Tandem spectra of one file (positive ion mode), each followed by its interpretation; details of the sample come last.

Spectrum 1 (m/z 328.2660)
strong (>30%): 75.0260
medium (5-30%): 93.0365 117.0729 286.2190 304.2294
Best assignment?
Ranked ion formulas (unconfirmed): C19H38NOS+ 0.57. If right, neutral C19H37NOS, [M+H]+. If C19H38NOS+: assigned ions: 286.2190 C16H32NOS+, 117.0729 C6H13S+, 93.0365 C3H9OS+, 75.0260 C3H7S+. Neutral losses: C3H6 to 286.2190. Eluted at 754 s.

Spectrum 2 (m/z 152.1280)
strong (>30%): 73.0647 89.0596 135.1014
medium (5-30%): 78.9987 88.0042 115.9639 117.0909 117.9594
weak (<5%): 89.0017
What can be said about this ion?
[M+NH4]+ of C6H14O3; best candidate, uncertain: 2-(2-Ethoxyethoxy)ethanol, CCOCCOCCO. Likely class: Organooxygen compounds. Eluted at 755 s.
Peak formulas, by exact mass: 135.1014 C6H15O3+ (loss of NH3) | 117.0909 C6H13O2+ (loss of H2O + NH3) | 89.0596 C4H9O2+ (loss of C2H9NO) | 73.0647 C4H9O+ (loss of C2H9NO2)
Possible structures for C6H14O3 [M+NH4]+ (probability): 2-(2-Ethoxyethoxy)ethanol, CCOCCOCCO 0.67 | not listed 0.33

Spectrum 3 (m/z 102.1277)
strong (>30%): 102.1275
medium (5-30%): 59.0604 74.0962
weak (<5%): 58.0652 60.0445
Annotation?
[M+H]+ of C6H15N; best candidate, uncertain: Triethylamine, CCN(CC)CC. Likely class: Organonitrogen compounds. Eluted at 757 s.
Peak formulas, by exact mass: 102.1275 C6H16N+ precursor | 74.0962 C4H12N+ (loss of C2H4) | 58.0652 C3H8N+ (loss of C3H8)
Possible structures for C6H15N [M+H]+ (probability): Triethylamine, CCN(CC)CC 0.61 | hexylamine, CCCCCCN 0.03 | not listed 0.36

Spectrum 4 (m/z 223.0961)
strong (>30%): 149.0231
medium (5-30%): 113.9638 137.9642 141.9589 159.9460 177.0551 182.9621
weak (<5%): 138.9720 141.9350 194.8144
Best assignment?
[M+H]+ of C12H14O4; best candidate, uncertain: Diethyl phthalate, CCOC(=O)c1ccccc1C(=O)OCC. Likely class: Benzene and substituted derivatives. Eluted at 760 s.
Peak formulas, by exact mass: 177.0551 C10H9O3+ (loss of C2H6O) | 149.0231 C8H5O3+ (loss of C4H10O)
Possible structures for C12H14O4 [M+H]+ (probability): Diethyl phthalate, CCOC(=O)c1ccccc1C(=O)OCC 0.62 | not listed 0.38

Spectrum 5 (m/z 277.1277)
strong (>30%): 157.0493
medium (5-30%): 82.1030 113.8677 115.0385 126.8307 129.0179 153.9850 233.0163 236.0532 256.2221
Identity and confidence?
[M+H]+ of C12H20O7, probably Triethyl citrate, CCOC(=O)CC(O)(CC(=O)OCC)C(=O)OCC. This scan alone may not settle the call. Eluted at 761 s.
Peak formulas, by exact mass: 157.0493 C7H9O4+ (loss of C5H12O3) | 129.0179 C5H5O4+ (loss of C7H16O3) | 115.0385 C5H7O3+ (loss of C7H14O4)
Possible structures for C12H20O7 [M+H]+ (probability): Triethyl citrate, CCOC(=O)CC(O)(CC(=O)OCC)C(=O)OCC 0.89 | not listed 0.11

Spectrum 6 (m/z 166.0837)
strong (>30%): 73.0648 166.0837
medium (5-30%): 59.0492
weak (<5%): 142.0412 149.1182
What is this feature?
Likely formula C7H13NO2 ([M+Na]+, ion C7H13NNaO2+). This ion alone may not settle the call. Eluted at 764 s.
Peak formulas, by exact mass: 166.0837 C7H13NNaO2+ precursor | 73.0648 C4H9O+ (loss of C3H4NNaO) | 59.0492 C3H7O+ (loss of C4H6NNaO)

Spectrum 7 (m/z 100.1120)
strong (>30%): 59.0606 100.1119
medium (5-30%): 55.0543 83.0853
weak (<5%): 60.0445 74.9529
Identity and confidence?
Composition C6H14N+; not identified further. Eluted at 764 s.

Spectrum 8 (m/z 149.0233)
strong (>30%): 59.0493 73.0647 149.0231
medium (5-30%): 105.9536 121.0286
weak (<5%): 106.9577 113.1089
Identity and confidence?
Composition C8H5O3+; not identified further. This scan alone may not settle the call. Much of the strong signal is not assigned to this ion. Eluted at 766 s.

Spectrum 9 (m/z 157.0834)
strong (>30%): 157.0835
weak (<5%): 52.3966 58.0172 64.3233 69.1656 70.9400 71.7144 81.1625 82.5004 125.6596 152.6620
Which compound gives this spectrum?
Ion formula probably C6H14NaO3+. This ion alone may not settle the call. Eluted at 767 s.

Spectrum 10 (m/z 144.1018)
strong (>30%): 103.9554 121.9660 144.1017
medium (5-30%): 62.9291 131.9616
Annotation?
Ion formula probably C7H14NO2+. Much of the strong signal is not assigned to this ion. Eluted at 767 s.

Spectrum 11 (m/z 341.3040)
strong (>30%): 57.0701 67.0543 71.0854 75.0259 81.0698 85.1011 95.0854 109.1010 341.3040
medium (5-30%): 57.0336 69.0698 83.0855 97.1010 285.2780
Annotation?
Probably MG 18:0, C21H42O4, as [M+H-H2O]+. Eluted at 769 s.
Peak formulas, by exact mass: 341.3040 C21H41O3+ precursor | 285.2780 C18H37O2+ (loss of C3H4O) | 109.1010 C8H13+ | 97.1010 C7H13+ | 95.0854 C7H11+ | 85.1011 C6H13+ | 83.0855 C6H11+ | 81.0698 C6H9+ | 71.0854 C5H11+ | 69.0698 C5H9+ | 67.0543 C5H7+ | 57.0701 C4H9+ | 57.0336 C3H5O+

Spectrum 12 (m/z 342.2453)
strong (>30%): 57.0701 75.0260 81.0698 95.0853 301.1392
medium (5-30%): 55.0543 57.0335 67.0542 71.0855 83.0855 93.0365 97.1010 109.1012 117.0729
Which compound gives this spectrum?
Ion formula probably C19H36NO2S+. This ion alone may not settle the call. Eluted at 770 s.
Peak formulas, by exact mass: 117.0729 C6H13S+ | 109.1012 C8H13+ | 97.1010 C7H13+ | 95.0853 C7H11+ | 93.0365 C3H9OS+ | 83.0855 C6H11+ | 81.0698 C6H9+ | 75.0260 C3H7S+ | 71.0855 C5H11+ | 67.0542 C5H7+ | 57.0701 C4H9+ | 57.0335 C3H5O+ | 55.0543 C4H7+

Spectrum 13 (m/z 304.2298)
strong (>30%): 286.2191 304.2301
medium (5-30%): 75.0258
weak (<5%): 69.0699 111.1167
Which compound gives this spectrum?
Ranked ion formulas (unconfirmed): C16H34NO2S+ 0.50. Neutral losses: H2O to 286.2191. Eluted at 771 s.

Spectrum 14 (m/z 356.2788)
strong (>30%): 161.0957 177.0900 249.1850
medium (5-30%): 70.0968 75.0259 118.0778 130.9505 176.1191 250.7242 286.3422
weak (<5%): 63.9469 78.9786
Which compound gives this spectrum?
Ion formula probably C20H38NO4+. Eluted at 773 s.
Peak formulas, by exact mass: 177.0900 C11H13O2+ (loss of C9H25NO2) | 176.1191 C12H16O+• | 161.0957 C11H13O+ (loss of C9H25NO3) | 118.0778 C9H10+•

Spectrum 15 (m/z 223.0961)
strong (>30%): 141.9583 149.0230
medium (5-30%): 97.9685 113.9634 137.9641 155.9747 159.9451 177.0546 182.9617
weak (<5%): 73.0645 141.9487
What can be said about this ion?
[M+H]+ of C12H14O4; best candidate, uncertain: Diethyl phthalate, CCOC(=O)c1ccccc1C(=O)OCC. Eluted at 781 s.
Peak formulas, by exact mass: 177.0546 C10H9O3+ (loss of C2H6O) | 149.0230 C8H5O3+ (loss of C4H10O) | 73.0645 C4H9O+ (loss of C8H6O3)
Possible structures for C12H14O4 [M+H]+ (probability): Diethyl phthalate, CCOC(=O)c1ccccc1C(=O)OCC 0.62 | not listed 0.38

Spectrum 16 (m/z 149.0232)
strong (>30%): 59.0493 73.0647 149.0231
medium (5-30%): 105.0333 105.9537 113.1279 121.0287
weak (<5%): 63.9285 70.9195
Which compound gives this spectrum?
Composition C8H5O3+; not identified further. This scan alone may not settle the call. Much of the strong signal is not assigned to this ion. Eluted at 788 s.

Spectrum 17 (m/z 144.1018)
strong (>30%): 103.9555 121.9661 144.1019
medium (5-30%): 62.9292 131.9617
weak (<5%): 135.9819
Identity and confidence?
Ion formula probably C7H14NO2+. Much of the strong signal is not assigned to this ion. Eluted at 788 s.

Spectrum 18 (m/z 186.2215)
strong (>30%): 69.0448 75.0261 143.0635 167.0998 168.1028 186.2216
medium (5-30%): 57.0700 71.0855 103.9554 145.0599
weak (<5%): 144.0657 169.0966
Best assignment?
Ion formula probably C12H28N+. This scan alone may not settle the call. Much of the strong signal is not assigned to this ion. Eluted at 790 s.

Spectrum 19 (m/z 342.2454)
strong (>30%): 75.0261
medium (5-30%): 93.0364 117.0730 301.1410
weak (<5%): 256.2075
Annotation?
Ranked ion formulas (unconfirmed): C19H36NO2S+ 0.72. If right, neutral C19H35NO2S, [M+H]+. If C19H36NO2S+: assigned ions: 117.0730 C6H13S+, 93.0364 C3H9OS+, 75.0261 C3H7S+. Eluted at 792 s.

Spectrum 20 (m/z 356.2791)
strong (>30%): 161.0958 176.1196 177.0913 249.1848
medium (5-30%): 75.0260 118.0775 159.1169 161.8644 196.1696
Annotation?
[M+NH4]+ of C20H34O4; best candidate, uncertain: 1,4-bis(2-tert-butylperoxypropan-2-yl)benzene, CC(C)(C)OOC(C)(C)c1ccc(C(C)(C)OOC(C)(C)C)cc1. Eluted at 795 s.
Peak formulas, by exact mass: 196.1696 C12H22NO+ (loss of C8H16O3) | 177.0913 C11H13O2+ (loss of C9H25NO2) | 176.1196 C12H16O+• | 161.0958 C11H13O+ (loss of C9H25NO3) | 159.1169 C12H15+ (loss of C8H23NO4) | 118.0775 C9H10+•
Possible structures for C20H34O4 [M+NH4]+ (probability): 1,4-bis(2-tert-butylperoxypropan-2-yl)benzene, CC(C)(C)OOC(C)(C)c1ccc(C(C)(C)OOC(C)(C)C)cc1 0.56 | not listed 0.44

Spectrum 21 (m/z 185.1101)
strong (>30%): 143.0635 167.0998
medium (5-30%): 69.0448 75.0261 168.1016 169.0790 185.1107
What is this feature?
Neutral losses: H2O to 167.0998, C3H6 to 143.0635. Fragments with one fitting formula: 69.0448 C3H5N2+. Eluted at 798 s.

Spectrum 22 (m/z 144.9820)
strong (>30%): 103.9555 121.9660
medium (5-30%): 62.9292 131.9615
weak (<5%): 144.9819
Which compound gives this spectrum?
Reads as inorganic or metal-containing ion. Eluted at 799 s.

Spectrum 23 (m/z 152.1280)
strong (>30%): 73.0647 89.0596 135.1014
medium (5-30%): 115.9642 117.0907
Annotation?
[M+NH4]+ of C6H14O3, probably 2-(2-Ethoxyethoxy)ethanol, CCOCCOCCO. Likely class: Organooxygen compounds. Eluted at 800 s.
Peak formulas, by exact mass: 135.1014 C6H15O3+ (loss of NH3) | 117.0907 C6H13O2+ (loss of H2O + NH3) | 89.0596 C4H9O2+ (loss of C2H9NO) | 73.0647 C4H9O+ (piece *CCOCC)
Possible structures for C6H14O3 [M+NH4]+ (probability): 2-(2-Ethoxyethoxy)ethanol, CCOCCOCCO 0.80 | not listed 0.20

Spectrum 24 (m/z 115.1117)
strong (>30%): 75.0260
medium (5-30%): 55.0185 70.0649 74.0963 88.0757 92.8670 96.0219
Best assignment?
Fragments with one fitting formula: 74.0963 C4H12N+, 70.0649 C4H8N+. Possible markers: 70.0649 (proline immonium). Eluted at 801 s.

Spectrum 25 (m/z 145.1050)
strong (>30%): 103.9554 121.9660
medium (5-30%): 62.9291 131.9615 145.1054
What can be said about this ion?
Ion formula probably C7H14NO2+. What was isolated is the M+1 isotope of that ion. Eluted at 802 s.

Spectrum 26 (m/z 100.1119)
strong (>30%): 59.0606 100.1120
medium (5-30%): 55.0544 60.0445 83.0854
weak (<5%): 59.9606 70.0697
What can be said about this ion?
Composition C6H14N+; not identified further. Eluted at 803 s.

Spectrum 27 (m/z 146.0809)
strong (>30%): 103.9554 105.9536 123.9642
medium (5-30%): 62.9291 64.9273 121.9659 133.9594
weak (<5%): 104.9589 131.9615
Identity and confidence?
Ion formula probably C6H12NO3+. Much of the strong signal is not assigned to this ion. Eluted at 804 s.

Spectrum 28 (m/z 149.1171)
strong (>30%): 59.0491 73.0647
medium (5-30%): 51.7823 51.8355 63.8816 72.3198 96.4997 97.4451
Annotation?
Likely formula C7H16O3 ([M+H]+, ion C7H17O3+). Eluted at 806 s.
Peak formulas, by exact mass: 73.0647 C4H9O+ (loss of C3H8O2) | 59.0491 C3H7O+ (loss of C4H10O2)
Possible structures for C7H16O3 [M+H]+ (probability): 1-(1-methoxypropan-2-yloxy)propan-2-ol, COCC(C)OCC(C)O 0.21 | 2-(2-methoxypropoxy)propan-1-ol, COC(C)COC(C)CO 0.03 | not listed 0.76

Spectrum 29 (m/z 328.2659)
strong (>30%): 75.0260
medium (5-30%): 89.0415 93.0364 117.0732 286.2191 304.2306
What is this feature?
Ranked ion formulas (unconfirmed): C19H38NOS+ 0.36. Neutral losses: C3H6 to 286.2191. Eluted at 807 s.

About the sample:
Organisms in the study include: Aspergillaceae sp., Meruliaceae sp.
MS platform: Q Exactive Plus
Preparation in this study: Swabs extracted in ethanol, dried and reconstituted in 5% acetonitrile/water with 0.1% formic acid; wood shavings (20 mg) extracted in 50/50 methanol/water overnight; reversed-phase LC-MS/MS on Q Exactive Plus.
Extract: 50/50 methanol/water
Material: unwetted wood shavings
Dataset: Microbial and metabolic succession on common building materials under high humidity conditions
